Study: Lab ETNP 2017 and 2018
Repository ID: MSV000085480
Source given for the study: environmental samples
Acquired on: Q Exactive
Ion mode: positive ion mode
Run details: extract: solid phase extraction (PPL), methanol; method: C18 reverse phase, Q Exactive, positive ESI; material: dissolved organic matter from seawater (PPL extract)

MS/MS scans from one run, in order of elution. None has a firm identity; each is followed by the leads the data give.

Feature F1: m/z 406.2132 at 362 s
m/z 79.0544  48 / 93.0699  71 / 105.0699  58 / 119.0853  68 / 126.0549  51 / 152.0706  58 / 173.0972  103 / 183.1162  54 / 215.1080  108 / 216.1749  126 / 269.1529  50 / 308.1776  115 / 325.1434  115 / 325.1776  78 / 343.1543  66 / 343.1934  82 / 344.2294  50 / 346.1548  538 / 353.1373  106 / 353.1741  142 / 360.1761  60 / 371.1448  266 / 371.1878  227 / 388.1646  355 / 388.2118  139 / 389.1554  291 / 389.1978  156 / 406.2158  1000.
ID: Fragments with one fitting formula: 152.0706 C8H10NO2+, 126.0549 C6H8NO2+, 119.0853 C9H11+, 105.0699 C8H9+, 93.0699 C7H9+, 79.0544 C6H7+.

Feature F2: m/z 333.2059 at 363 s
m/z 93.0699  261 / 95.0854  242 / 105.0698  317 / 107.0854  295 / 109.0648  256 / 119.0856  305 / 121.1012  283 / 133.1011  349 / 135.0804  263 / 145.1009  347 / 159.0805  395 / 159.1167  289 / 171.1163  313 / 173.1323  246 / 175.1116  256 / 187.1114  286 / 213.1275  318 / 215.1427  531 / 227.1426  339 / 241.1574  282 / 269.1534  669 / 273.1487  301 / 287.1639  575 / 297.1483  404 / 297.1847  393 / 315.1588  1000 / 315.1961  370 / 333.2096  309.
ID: Likely formula C20H28O4 ([M+H]+, ion C20H29O4+). Estimated probability 0.85.
Annotated peaks: m/z 333.2096 precursor; m/z 315.1961 C20H27O3+ (H2O lost); m/z 297.1847 C20H25O2+ (2 H2O lost); m/z 287.1639 C18H23O3+ (C2H6O lost); m/z 273.1487 C17H21O3+ (C3H8O lost); m/z 269.1534 C18H21O2+ (C2H8O2 lost); m/z 227.1426 C16H19O+; m/z 215.1427 C15H19O+; m/z 213.1275 C15H17O+; m/z 187.1114 C13H15O+; m/z 175.1116 C12H15O+; m/z 173.1323 C13H17+; m/z 171.1163 C13H15+; m/z 159.1167 C12H15+; m/z 159.0805 C11H11O+; m/z 145.1009 C11H13+; m/z 135.0804 C9H11O+; m/z 133.1011 C10H13+; m/z 121.1012 C9H13+; m/z 119.0856 C9H11+; m/z 109.0648 C7H9O+; m/z 107.0854 C8H11+; m/z 105.0698 C8H9+; m/z 95.0854 C7H11+; m/z 93.0699 C7H9+

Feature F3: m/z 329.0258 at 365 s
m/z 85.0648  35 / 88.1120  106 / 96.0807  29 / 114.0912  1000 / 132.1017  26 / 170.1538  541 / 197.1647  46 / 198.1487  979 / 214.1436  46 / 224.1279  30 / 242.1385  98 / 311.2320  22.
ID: Fragments with one fitting formula: 114.0912 C6H12NO+, 88.1120 C5H14N+.

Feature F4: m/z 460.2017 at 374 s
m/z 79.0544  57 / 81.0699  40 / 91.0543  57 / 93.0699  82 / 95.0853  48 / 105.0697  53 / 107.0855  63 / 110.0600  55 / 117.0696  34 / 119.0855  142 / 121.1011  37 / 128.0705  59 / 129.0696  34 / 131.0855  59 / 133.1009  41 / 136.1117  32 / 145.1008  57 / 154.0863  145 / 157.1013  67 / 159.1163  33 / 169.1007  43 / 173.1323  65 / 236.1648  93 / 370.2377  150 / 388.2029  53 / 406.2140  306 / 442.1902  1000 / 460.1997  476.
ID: Tentative composition C23H36Cl2NO4+. Estimated probability 0.59.
Annotated peaks: m/z 460.1997 precursor; m/z 442.1902 C23H34Cl2NO3+ (H2O lost); m/z 406.2140 C23H33ClNO3+ (H3ClO lost); m/z 236.1648 C14H22NO2+; m/z 173.1323 C13H17+; m/z 169.1007 C13H13+; m/z 157.1013 C12H13+; m/z 154.0863 C8H12NO2+; m/z 145.1008 C11H13+; m/z 133.1009 C10H13+; m/z 131.0855 C10H11+; m/z 128.0705 C6H10NO2+; m/z 119.0855 C9H11+; m/z 110.0600 C6H8NO+; m/z 107.0855 C8H11+; m/z 105.0697 C8H9+; m/z 95.0853 C7H11+; m/z 93.0699 C7H9+; m/z 91.0543 C7H7+; m/z 79.0544 C6H7+

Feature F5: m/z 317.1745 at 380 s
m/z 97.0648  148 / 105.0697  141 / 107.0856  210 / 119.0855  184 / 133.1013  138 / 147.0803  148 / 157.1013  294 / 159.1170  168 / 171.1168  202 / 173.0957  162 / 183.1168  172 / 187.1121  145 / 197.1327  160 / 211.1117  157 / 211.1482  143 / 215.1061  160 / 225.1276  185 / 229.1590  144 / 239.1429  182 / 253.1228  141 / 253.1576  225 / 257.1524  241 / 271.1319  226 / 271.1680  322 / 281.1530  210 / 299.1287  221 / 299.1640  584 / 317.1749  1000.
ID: Likely formula C19H24O4 ([M+H]+, ion C19H25O4+). Estimated probability 0.73.
Annotated peaks: m/z 317.1749 precursor; m/z 299.1640 C19H23O3+ (H2O lost); m/z 281.1530 C19H21O2+ (2 H2O lost); m/z 271.1319 C17H19O3+ (C2H6O lost); m/z 253.1228 C17H17O2+ (C2H8O2 lost); m/z 239.1429 C17H19O+ (C2H6O3 lost); m/z 229.1590 C16H21O+ (C3H4O3 lost); m/z 225.1276 C16H17O+ (C3H8O3 lost); m/z 215.1061 C14H15O2+; m/z 211.1482 C16H19+; m/z 211.1117 C15H15O+; m/z 197.1327 C15H17+; m/z 187.1121 C13H15O+; m/z 183.1168 C14H15+; m/z 173.0957 C12H13O+; m/z 171.1168 C13H15+; m/z 159.1170 C12H15+; m/z 157.1013 C12H13+; m/z 147.0803 C10H11O+; m/z 133.1013 C10H13+; m/z 119.0855 C9H11+; m/z 107.0856 C8H11+; m/z 105.0697 C8H9+; m/z 97.0648 C6H9O+

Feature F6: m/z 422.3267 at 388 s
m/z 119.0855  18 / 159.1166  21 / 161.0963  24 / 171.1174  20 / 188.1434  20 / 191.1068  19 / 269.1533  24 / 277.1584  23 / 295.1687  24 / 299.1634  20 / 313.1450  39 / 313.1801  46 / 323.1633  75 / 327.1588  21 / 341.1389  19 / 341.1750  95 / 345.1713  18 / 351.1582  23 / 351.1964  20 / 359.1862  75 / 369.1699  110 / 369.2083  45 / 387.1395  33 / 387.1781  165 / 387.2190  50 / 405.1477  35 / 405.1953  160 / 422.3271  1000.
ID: Fragments with one fitting formula: 171.1174 C13H15+, 159.1166 C12H15+, 119.0855 C9H11+.

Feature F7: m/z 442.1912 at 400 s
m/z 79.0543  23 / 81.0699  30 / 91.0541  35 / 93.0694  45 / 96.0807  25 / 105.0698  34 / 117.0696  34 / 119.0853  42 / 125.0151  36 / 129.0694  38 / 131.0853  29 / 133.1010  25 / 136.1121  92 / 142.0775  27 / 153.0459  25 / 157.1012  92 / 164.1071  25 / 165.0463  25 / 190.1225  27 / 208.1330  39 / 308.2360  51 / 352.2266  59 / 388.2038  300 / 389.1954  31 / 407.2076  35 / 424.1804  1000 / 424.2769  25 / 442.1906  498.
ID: Ranked ion formulas (unconfirmed): C23H34Cl2NO3+ (84% of fragment height). Losses from the precursor: H2O to 424.1804. Fragments with one fitting formula: 157.1012 C12H13+, 136.1121 C9H14N+.

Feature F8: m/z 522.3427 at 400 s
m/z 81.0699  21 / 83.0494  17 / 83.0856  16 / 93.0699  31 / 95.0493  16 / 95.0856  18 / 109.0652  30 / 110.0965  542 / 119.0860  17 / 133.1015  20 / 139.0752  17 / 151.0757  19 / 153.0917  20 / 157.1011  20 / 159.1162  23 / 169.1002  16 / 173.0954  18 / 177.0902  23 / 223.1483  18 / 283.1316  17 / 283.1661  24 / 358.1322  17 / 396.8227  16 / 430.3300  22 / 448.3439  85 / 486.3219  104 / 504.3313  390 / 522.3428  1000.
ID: Likely formula C29H47NO7 ([M+H]+, ion C29H48NO7+). Estimated probability 0.88.
Annotated peaks: m/z 522.3428 precursor; m/z 504.3313 C29H46NO6+ (H2O lost); m/z 486.3219 C29H44NO5+ (2 H2O lost); m/z 430.3300 C27H44NO3+ (C2H4O4 lost); m/z 177.0902 C11H13O2+; m/z 159.1162 C12H15+; m/z 110.0965 C7H12N+; m/z 109.0652 C7H9O+; m/z 93.0699 C7H9+

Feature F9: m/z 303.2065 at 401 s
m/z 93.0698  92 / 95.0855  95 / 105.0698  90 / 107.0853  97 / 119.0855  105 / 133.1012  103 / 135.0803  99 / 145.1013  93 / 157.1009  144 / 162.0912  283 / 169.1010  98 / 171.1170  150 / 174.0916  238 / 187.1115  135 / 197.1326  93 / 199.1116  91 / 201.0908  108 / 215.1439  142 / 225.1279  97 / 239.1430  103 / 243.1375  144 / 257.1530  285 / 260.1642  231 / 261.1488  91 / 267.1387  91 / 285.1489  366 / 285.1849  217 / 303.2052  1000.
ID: Fragments with one fitting formula: 171.1170 C13H15+, 169.1010 C13H13+, 157.1009 C12H13+, 145.1013 C11H13+, 135.0803 C9H11O+, 133.1012 C10H13+, 119.0855 C9H11+, 107.0853 C8H11+, 105.0698 C8H9+, 95.0855 C7H11+, 93.0698 C7H9+.

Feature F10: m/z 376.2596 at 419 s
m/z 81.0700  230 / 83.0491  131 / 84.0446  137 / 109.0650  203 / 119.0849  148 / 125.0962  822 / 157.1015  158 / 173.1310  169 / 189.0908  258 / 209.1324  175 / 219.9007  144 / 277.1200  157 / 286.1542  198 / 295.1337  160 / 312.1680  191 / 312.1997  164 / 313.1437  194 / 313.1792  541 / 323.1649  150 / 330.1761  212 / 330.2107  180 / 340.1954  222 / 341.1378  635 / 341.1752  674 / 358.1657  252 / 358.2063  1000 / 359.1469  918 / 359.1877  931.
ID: Fragments with one fitting formula: 157.1015 C12H13+, 125.0962 C8H13O+, 119.0849 C9H11+, 109.0650 C7H9O+, 84.0446 C4H6NO+, 83.0491 C5H7O+, 81.0700 C6H9+.

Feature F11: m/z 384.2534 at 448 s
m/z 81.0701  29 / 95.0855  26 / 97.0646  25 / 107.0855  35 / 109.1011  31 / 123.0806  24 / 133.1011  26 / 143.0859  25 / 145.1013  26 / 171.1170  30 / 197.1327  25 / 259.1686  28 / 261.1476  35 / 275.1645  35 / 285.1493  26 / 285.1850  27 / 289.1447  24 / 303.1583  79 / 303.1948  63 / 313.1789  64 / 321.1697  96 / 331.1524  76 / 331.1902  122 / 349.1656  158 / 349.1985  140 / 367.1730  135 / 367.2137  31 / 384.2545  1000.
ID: Fragments with one fitting formula: 171.1170 C13H15+, 145.1013 C11H13+, 143.0859 C11H11+, 133.1011 C10H13+, 123.0806 C8H11O+, 109.1011 C8H13+, 107.0855 C8H11+, 97.0646 C6H9O+, 95.0855 C7H11+, 81.0701 C6H9+.

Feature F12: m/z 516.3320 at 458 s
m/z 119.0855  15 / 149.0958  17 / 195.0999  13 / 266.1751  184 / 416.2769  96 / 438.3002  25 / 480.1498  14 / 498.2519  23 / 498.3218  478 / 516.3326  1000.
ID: Likely formula C30H45NO6 ([M+H]+, ion C30H46NO6+). Estimated probability 0.89.
Annotated peaks: m/z 516.3326 precursor; m/z 498.3218 C30H44NO5+ (H2O lost); m/z 438.3002 C28H40NO3+ (C2H6O3 lost); m/z 266.1751 C15H24NO3+

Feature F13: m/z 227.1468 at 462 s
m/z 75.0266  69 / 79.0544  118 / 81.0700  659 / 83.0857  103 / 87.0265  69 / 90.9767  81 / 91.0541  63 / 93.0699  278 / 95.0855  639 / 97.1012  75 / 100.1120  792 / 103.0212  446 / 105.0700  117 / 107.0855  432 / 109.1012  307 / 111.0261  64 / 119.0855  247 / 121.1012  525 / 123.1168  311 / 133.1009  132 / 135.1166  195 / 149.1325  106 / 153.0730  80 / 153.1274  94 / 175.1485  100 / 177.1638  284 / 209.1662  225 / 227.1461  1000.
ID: Tentative composition C13H23OS+. This spectrum alone may not be enough to confirm it. Estimated probability 0.79.
Annotated peaks: m/z 227.1461 precursor; m/z 177.1638 C13H21+ (H2OS lost); m/z 175.1485 C13H19+ (H4OS lost); m/z 153.1274 C10H17O+ (C3H6S lost); m/z 153.0730 C9H13S+ (C4H10O lost); m/z 149.1325 C11H17+ (C2H6OS lost); m/z 135.1166 C10H15+ (C3H8OS lost); m/z 133.1009 C10H13+ (C3H10OS lost); m/z 123.1168 C9H15+; m/z 121.1012 C9H13+; m/z 119.0855 C9H11+; m/z 111.0261 C6H7S+; m/z 109.1012 C8H13+; m/z 107.0855 C8H11+; m/z 105.0700 C8H9+; m/z 103.0212 C4H7OS+; m/z 97.1012 C7H13+; m/z 95.0855 C7H11+; m/z 93.0699 C7H9+; m/z 91.0541 C7H7+; m/z 87.0265 C4H7S+; m/z 83.0857 C6H11+; m/z 81.0700 C6H9+; m/z 79.0544 C6H7+; m/z 75.0266 C3H7S+

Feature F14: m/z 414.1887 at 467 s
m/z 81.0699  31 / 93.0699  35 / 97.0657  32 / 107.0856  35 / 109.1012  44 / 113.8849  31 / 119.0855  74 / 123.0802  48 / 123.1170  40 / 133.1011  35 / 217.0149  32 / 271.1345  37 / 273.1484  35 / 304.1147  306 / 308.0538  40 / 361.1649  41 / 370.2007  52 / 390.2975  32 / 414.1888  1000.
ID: Tentative composition C21H29NNaO6+. Another ion of the same compound would help confirm this. Estimated probability 0.84.
Annotated peaks: m/z 414.1888 precursor; m/z 361.1649 C20H25O6+ (CH4NNa lost); m/z 304.1147 C14H19NNaO5+; m/z 273.1484 C17H21O3+; m/z 271.1345 C20H17N+•; m/z 133.1011 C10H13+; m/z 123.1170 C9H15+; m/z 123.0802 C8H11O+; m/z 119.0855 C9H11+; m/z 109.1012 C8H13+; m/z 107.0856 C8H11+; m/z 97.0657 C6H9O+; m/z 93.0699 C7H9+; m/z 81.0699 C6H9+

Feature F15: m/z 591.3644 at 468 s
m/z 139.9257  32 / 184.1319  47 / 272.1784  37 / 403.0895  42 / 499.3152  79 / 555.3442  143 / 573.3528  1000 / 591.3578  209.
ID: Tentative composition C32H51N2O8+. Estimated probability 0.59.
Annotated peaks: m/z 591.3578 precursor; m/z 573.3528 C32H49N2O7+ (H2O lost); m/z 555.3442 C32H47N2O6+ (2 H2O lost); m/z 499.3152 C29H43N2O5+ (C3H8O3 lost)

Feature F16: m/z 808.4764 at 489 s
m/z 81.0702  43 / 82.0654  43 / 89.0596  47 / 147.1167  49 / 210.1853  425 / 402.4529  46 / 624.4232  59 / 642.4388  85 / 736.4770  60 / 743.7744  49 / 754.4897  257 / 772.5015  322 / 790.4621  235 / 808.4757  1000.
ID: Losses from the precursor: HCl to 772.5015. Fragments with one fitting formula: 147.1167 C11H15+, 89.0596 C4H9O2+, 82.0654 C5H8N+, 81.0702 C6H9+.

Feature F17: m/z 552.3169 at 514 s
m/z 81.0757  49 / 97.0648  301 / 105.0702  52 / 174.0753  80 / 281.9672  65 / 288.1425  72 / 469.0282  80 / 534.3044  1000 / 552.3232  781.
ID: Fragments with one fitting formula: 105.0702 C8H9+, 97.0648 C6H9O+.

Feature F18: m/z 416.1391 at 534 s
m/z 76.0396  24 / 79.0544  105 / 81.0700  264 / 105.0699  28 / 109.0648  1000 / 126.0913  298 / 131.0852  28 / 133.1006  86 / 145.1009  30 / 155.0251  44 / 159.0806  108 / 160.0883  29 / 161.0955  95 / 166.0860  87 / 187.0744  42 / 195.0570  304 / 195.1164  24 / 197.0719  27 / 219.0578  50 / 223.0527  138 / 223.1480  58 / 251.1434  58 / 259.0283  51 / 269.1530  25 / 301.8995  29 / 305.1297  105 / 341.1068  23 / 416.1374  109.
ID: Tentative composition C20H28Cl2NO4+. Estimated probability 0.62.
Annotated peaks: m/z 416.1374 precursor; m/z 305.1297 C18H22ClO2+; m/z 259.0283 C12H13Cl2O2+; m/z 251.1434 C18H19O+; m/z 223.1480 C17H19+; m/z 223.0527 C12H12ClO2+; m/z 219.0578 C13H12ClO+; m/z 195.0570 C11H12ClO+; m/z 187.0744 C12H11O2+; m/z 166.0860 C9H12NO2+; m/z 161.0955 C11H13O+; m/z 159.0806 C11H11O+; m/z 155.0251 C8H8ClO+; m/z 133.1006 C10H13+; m/z 126.0913 C7H12NO+; m/z 109.0648 C7H9O+; m/z 81.0700 C6H9+; m/z 79.0544 C6H7+

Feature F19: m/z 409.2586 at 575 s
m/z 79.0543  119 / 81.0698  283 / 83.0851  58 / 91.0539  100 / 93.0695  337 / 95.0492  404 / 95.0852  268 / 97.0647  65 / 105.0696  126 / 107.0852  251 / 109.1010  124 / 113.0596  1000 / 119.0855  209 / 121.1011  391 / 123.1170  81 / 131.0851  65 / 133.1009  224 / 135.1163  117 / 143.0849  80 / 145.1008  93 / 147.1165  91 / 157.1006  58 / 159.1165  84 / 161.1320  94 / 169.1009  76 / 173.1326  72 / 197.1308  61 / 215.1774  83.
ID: Likely formula C23H36O6 ([M+H]+, ion C23H37O6+). Estimated probability 0.85.
Annotated peaks: m/z 173.1326 C13H17+; m/z 169.1009 C13H13+; m/z 161.1320 C12H17+; m/z 159.1165 C12H15+; m/z 157.1006 C12H13+; m/z 147.1165 C11H15+; m/z 145.1008 C11H13+; m/z 143.0849 C11H11+; m/z 135.1163 C10H15+; m/z 133.1009 C10H13+; m/z 131.0851 C10H11+; m/z 123.1170 C9H15+; m/z 121.1011 C9H13+; m/z 119.0855 C9H11+; m/z 113.0596 C6H9O2+; m/z 109.1010 C8H13+; m/z 107.0852 C8H11+; m/z 105.0696 C8H9+; m/z 97.0647 C6H9O+; m/z 95.0852 C7H11+; m/z 95.0492 C6H7O+; m/z 93.0695 C7H9+; m/z 91.0539 C7H7+; m/z 83.0851 C6H11+; m/z 81.0698 C6H9+; m/z 79.0543 C6H7+
